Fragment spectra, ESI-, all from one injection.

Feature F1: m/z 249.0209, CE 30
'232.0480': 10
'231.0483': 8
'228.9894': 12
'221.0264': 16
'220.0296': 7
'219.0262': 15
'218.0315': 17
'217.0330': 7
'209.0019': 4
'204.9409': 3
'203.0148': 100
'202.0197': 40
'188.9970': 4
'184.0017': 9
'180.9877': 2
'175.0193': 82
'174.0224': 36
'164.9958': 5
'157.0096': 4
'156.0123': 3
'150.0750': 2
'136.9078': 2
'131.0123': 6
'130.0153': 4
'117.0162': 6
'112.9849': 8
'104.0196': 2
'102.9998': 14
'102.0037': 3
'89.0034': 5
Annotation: Neutral losses: CH2O2 to 203.0148, C2H2O3 to 175.0193. No formula scored well. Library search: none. RT 17.1 min.

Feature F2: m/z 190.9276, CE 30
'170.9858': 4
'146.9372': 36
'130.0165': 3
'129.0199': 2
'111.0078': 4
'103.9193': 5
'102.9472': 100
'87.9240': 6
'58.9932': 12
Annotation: Reads as inorganic or metal-containing ion. RT 17.3 min.

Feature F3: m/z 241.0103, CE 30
'225.1478': 31
'220.9828': 86
'200.9971': 28
'196.9823': 32 "C4F7O- (C2H4O lost)"
'192.9900': 23
'180.9900': 29
'177.0150': 22
'158.9856': 22 "C4F5O- (C2H4F2O lost)"
'157.0078': 100 "C5H2F5- (CH2F2O2 lost)"
'154.9916': 65
'139.9320': 13
'137.0005': 30 "C5HF4-"
'62.9874': 12 "CFO2-"
Annotation: Ion formula probably C6H4F7O2-. RT 17.1 min.

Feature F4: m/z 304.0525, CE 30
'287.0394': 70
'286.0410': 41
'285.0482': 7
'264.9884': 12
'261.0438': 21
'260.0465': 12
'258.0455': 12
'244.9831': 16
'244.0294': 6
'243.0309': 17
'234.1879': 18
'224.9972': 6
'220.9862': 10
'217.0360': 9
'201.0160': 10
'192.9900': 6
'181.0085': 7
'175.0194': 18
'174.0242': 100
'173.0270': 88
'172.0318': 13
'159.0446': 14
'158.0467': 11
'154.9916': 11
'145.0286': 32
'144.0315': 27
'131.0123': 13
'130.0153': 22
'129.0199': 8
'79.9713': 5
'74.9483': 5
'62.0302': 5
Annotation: Neutral losses: HNCO to 261.0438, CH2O2 to 258.0455. No formula scored well. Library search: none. RT 17.3 min.

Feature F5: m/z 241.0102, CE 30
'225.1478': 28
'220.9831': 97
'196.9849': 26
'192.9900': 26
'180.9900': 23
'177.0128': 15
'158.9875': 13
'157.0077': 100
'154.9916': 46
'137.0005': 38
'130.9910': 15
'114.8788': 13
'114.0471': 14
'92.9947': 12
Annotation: Ion formula probably C6H4F7O2-. RT 17.3 min.

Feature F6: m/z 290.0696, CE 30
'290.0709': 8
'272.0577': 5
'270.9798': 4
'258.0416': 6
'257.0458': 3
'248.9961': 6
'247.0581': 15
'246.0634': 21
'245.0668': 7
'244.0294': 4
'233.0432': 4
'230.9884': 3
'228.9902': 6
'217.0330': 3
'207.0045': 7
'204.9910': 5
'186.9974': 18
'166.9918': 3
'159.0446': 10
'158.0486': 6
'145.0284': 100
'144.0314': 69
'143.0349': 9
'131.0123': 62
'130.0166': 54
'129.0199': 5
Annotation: No formula scored well. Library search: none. RT 17.2 min.

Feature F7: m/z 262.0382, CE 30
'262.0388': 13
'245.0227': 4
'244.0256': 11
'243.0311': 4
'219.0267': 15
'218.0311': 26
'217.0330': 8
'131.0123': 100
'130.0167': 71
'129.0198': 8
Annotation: Reads as metal adduct ion. RT 17.2 min.

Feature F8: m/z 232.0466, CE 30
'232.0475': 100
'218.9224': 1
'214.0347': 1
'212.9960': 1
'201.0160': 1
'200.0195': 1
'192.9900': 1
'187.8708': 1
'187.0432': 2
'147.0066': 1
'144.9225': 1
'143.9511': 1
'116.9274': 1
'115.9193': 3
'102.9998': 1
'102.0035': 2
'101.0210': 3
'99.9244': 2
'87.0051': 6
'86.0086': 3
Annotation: Neutral losses: H2O to 214.0347, CH4O to 200.0195. No formula scored well. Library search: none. RT 17.2 min.

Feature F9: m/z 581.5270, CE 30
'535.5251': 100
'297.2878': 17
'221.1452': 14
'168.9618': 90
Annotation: Reads as inorganic or metal-containing ion. RT 17.3 min.

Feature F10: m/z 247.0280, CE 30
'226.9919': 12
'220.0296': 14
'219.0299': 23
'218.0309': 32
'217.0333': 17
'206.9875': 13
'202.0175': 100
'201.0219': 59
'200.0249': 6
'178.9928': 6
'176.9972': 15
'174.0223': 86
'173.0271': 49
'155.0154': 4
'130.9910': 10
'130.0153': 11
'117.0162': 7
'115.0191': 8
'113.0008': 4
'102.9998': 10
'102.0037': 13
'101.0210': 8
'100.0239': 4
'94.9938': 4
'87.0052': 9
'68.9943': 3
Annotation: Neutral losses: CH2O2 to 201.0219, C2H2O3 to 173.0271. No formula scored well. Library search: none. RT 17.3 min.

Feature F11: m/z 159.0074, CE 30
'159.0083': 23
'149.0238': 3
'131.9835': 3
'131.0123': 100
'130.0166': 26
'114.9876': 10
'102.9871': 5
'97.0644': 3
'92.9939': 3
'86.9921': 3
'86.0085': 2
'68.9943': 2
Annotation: C9H3O3-; most likely C9H4O3 as [M-H]-. No structure assigned. RT 17.2 min.

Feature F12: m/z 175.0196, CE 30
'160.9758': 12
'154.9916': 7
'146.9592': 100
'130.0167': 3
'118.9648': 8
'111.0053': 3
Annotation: Reads as inorganic or metal-containing ion. RT 17.2 min.

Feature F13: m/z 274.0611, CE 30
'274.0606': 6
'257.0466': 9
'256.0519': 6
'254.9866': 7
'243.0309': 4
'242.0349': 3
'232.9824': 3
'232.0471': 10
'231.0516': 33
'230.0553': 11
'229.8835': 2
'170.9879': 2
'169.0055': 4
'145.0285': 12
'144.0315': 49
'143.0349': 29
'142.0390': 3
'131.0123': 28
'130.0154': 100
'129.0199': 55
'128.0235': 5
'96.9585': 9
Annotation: No formula scored well. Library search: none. RT 17.3 min.

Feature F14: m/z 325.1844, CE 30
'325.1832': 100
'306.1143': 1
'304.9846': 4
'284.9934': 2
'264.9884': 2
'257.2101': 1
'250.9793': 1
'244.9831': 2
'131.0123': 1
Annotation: Ion formula probably C18H29O3S-. RT 17.2 min.

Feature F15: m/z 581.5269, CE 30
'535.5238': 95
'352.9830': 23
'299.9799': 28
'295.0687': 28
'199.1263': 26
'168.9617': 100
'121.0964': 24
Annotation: Ion formula probably C35H69N2O4-. Much of the strong signal is not assigned to this ion. RT 17.1 min.

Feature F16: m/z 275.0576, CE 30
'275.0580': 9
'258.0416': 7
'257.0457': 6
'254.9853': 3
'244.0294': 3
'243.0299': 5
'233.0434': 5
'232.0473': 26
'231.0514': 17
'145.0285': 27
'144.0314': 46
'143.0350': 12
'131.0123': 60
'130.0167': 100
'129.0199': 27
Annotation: Likely nickel adduct ion: NiC12H15N3O-. RT 17.1 min.

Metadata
Organism: Homo sapiens
MS platform: Agilent 6545 QTOF
Extract: 80% methanol
Material: breast cancer cells
Strain: MDA-MB-231
Genotype: control (empty vector)
Sample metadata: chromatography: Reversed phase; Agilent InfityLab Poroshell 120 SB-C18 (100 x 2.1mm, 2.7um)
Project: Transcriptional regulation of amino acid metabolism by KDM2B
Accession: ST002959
